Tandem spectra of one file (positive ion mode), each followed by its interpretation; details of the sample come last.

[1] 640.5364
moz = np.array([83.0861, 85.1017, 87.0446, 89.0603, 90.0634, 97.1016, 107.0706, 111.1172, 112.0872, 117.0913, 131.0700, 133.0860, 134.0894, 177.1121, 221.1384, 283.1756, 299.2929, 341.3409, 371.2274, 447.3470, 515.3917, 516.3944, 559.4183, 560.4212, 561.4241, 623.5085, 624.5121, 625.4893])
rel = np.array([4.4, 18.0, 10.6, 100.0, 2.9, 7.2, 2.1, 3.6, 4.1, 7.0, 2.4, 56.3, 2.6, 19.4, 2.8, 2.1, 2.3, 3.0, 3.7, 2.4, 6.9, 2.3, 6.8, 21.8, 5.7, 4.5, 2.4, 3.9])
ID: Ion C34H74NO9+, likely [M+NH4]+ of C34H70O9; structure open. Eluted at 6.3 min.
Peak assignments: m/z 623.5085 C34H71O9+ (NH3 lost) | m/z 117.0913 C6H13O2+ | m/z 97.1016 C7H13+ | m/z 87.0446 C4H7O2+ | m/z 85.1017 C6H13+ | m/z 83.0861 C6H11+
Candidates for C34H70O9 [M+NH4]+, with the chance of each: CCCCCCCCCCCCCCCCCCOCCOCCOCCOCCOCCOCCOCCOCCO (0.29) | CCCCCCCCCCCCCCCOCC(C)OCC(C)OCC(C)OCCOCCOCCOCCOCCO (0.07) | CCCCCCCCCCCCCCCCOCC(C)OCC(C)OCCOCCOCCOCCOCCOCCO (0.04) | none of these (0.60)

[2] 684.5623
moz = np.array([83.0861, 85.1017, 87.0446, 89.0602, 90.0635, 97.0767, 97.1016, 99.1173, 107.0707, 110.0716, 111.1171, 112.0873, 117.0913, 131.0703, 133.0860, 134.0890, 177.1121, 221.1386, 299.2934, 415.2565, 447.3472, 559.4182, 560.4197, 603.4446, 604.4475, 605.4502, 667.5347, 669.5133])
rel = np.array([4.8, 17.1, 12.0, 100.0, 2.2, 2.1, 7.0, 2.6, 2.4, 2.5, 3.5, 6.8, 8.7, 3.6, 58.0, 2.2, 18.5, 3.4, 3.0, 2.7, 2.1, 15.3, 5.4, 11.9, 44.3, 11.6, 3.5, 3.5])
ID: Ion C36H78NO10+, likely [M+NH4]+ of C36H74O10; structure open. Eluted at 6.3 min.
Peak assignments: m/z 117.0913 C6H13O2+ | m/z 97.1016 C7H13+ | m/z 87.0446 C4H7O2+ | m/z 85.1017 C6H13+ | m/z 83.0861 C6H11+
Candidates for C36H74O10 [M+NH4]+, with the chance of each: CCCCCCCCCCCCCCCCCCOCCOCCOCCOCCOCCOCCOCCOCCOCCO (0.44) | none of these (0.56)

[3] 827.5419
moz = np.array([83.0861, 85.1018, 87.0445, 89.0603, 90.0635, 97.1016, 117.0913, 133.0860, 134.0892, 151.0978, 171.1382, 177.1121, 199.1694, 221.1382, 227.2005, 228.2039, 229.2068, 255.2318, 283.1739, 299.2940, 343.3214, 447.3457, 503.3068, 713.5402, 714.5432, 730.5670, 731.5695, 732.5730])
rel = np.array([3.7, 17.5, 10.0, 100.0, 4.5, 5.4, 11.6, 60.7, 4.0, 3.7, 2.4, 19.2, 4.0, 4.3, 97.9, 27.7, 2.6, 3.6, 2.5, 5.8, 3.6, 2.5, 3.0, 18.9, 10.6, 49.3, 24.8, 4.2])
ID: By mass alone: 133.0860 C6H13O3+, 117.0913 C6H13O2+, 97.1016 C7H13+, 89.0603 C4H9O2+, 87.0445 C4H7O2+, 85.1018 C6H13+. Possible markers: 133.0860 (polyethylene glycol unit), 89.0603 (polyethylene glycol unit). No formula scored well. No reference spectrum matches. Eluted at 6.3 min.

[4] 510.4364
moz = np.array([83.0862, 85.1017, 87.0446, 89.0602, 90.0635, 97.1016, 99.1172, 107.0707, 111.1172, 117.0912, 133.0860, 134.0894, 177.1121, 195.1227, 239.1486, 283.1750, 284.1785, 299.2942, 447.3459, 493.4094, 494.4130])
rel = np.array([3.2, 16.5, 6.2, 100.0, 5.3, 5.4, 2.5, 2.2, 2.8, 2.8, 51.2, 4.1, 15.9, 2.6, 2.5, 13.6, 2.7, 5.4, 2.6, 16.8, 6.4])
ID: [M+NH4]+ of C27H56O7; a weak lead is CCCCCCCCCCCCCCCOCCOCCOCCOCCOCCOCCO or something close to it. Eluted at 6.3 min.
Peak assignments: m/z 493.4094 C27H57O7+ (NH3 lost) | m/z 283.1750 C12H27O7+ | m/z 97.1016 C7H13+ | m/z 87.0446 C4H7O2+ | m/z 85.1017 C6H13+
Candidates for C27H56O7 [M+NH4]+, with the chance of each: CCCCCCCCCCCCCCCOCCOCCOCCOCCOCCOCCO (0.51) | none of these (0.49)

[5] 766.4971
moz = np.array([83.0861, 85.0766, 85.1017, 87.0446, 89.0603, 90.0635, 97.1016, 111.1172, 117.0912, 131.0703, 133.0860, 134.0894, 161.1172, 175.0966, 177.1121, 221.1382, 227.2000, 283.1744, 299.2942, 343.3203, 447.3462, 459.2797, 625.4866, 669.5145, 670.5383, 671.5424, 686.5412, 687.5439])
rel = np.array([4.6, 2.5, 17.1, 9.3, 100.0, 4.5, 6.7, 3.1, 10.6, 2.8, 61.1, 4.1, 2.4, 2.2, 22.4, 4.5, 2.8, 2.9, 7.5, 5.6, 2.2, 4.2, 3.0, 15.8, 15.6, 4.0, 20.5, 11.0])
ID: Precursor loses SO3 to 686.5412. By mass alone: 133.0860 C6H13O3+, 117.0912 C6H13O2+, 97.1016 C7H13+, 89.0603 C4H9O2+, 87.0446 C4H7O2+, 85.1017 C6H13+. Possible markers: 133.0860 (polyethylene glycol unit), 89.0603 (polyethylene glycol unit). No formula scored well. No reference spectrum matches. Eluted at 6.3 min.

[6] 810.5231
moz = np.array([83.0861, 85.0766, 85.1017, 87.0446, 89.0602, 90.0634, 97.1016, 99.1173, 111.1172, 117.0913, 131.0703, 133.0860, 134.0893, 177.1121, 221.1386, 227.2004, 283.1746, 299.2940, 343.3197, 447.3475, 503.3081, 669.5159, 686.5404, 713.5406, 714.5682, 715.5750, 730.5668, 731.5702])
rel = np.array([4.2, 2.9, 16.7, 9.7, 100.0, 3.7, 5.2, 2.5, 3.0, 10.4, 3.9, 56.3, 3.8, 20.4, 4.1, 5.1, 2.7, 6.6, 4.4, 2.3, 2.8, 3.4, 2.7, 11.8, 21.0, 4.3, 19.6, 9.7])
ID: Precursor loses SO3 to 730.5668. By mass alone: 133.0860 C6H13O3+, 117.0913 C6H13O2+, 97.1016 C7H13+, 89.0602 C4H9O2+, 87.0446 C4H7O2+, 85.1017 C6H13+. Possible markers: 133.0860 (polyethylene glycol unit), 89.0602 (polyethylene glycol unit). No formula scored well. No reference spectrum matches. Eluted at 6.3 min.

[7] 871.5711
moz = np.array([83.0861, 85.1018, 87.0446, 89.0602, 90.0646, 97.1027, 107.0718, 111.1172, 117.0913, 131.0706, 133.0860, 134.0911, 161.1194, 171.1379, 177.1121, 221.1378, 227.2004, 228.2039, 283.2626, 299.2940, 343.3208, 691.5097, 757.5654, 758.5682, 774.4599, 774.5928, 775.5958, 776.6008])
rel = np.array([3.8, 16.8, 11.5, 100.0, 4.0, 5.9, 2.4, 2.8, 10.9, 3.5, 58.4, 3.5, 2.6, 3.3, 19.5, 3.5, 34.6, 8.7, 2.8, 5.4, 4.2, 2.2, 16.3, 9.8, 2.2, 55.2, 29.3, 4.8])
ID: By mass alone: 133.0860 C6H13O3+, 117.0913 C6H13O2+, 89.0602 C4H9O2+, 87.0446 C4H7O2+, 85.1018 C6H13+. Possible markers: 133.0860 (polyethylene glycol unit), 89.0602 (polyethylene glycol unit). No formula scored well. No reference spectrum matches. Eluted at 6.4 min.

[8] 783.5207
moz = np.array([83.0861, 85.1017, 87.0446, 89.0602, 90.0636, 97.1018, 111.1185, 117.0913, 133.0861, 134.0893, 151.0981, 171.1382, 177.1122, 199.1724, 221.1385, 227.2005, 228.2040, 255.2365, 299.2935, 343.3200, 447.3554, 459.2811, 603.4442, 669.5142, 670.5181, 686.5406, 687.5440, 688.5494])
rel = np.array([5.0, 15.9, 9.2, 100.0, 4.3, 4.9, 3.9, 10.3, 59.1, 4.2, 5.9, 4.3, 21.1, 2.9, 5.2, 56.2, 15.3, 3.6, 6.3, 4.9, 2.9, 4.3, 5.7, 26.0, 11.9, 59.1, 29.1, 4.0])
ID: By mass alone: 151.0981 C7H11N4+, 133.0861 C6H13O3+, 117.0913 C6H13O2+, 89.0602 C4H9O2+, 87.0446 C4H7O2+, 85.1017 C6H13+. Possible markers: 133.0861 (polyethylene glycol unit), 89.0602 (polyethylene glycol unit). No formula scored well. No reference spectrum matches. Eluted at 6.4 min.

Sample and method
Source: Homo sapiens
MS platform: Q Exactive
Material: skin swab
Project: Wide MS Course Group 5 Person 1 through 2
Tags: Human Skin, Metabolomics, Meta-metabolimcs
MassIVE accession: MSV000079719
